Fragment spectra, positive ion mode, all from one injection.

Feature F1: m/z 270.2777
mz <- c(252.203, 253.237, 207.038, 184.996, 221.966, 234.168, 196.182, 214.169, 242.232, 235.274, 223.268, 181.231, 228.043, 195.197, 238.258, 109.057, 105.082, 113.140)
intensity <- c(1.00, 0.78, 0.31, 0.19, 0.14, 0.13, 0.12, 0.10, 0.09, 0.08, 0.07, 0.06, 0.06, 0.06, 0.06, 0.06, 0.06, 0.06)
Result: Ion formula probably C17H36NO+. Elutes at 24.6 min.

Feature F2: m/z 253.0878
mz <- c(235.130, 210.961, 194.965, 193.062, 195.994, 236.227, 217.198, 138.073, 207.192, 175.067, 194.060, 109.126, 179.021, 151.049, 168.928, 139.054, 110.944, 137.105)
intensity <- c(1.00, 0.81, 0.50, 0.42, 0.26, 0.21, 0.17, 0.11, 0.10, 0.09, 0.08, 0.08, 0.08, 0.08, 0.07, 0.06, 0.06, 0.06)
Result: Small ions: 139.054 C11H7+. No formula scored well. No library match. Elutes at 24.6 min.

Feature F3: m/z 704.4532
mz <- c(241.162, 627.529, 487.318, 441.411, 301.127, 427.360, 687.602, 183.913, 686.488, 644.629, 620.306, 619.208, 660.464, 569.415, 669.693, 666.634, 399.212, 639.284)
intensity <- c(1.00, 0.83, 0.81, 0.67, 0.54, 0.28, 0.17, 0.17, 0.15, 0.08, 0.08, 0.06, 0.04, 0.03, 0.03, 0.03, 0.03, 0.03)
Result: Ion formula probably C36H66NO12+. This scan alone may not settle the call. Elutes at 24.7 min.

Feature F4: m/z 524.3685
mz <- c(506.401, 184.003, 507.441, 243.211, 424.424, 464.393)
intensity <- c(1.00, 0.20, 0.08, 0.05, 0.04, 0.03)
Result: Ion formula probably C26H55NO7P+. Much of the strong signal is not assigned to this ion. Elutes at 24.8 min.

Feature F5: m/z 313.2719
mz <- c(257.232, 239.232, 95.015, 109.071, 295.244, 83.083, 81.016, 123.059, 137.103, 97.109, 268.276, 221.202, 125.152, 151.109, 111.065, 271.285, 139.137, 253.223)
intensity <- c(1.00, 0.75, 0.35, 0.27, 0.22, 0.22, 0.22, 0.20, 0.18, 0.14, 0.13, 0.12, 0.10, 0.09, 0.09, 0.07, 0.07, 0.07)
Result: The ion is C19H37O3+. This scan alone may not settle the call. Much of the strong signal is not assigned to this ion. Elutes at 24.8 min.

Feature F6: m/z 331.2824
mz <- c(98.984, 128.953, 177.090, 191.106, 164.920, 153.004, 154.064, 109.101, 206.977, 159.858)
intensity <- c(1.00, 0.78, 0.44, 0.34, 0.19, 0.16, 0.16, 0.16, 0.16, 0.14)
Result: Ion formula probably C19H39O4+. This scan alone may not settle the call. Elutes at 24.8 min.

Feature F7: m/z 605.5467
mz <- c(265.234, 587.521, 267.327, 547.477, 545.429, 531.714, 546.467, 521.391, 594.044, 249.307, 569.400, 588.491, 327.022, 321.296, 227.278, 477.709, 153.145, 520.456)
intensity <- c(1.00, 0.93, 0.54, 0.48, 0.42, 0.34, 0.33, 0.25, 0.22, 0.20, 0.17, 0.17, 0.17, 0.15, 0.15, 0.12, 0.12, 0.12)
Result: The ion is C39H73O4+. This scan alone may not settle the call. Elutes at 24.9 min.

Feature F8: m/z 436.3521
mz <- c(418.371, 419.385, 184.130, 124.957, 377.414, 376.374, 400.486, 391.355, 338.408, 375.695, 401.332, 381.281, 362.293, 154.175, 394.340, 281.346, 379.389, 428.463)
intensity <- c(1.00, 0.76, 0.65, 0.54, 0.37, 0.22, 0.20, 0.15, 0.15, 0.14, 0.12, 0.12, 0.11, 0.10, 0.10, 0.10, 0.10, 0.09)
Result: The ion is C23H51NO4P+. This scan alone may not settle the call. Elutes at 25.0 min.

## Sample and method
Organism or sample type: Homo sapiens
Mass spectrometer: LTQ Orbitrap Velos
Sample metadata: method: lipidomics, positive mode; treatment: MERS-CoV delta35 mutant infection; time: 0 hours; material: Calu-3 2B4 cells
Dataset: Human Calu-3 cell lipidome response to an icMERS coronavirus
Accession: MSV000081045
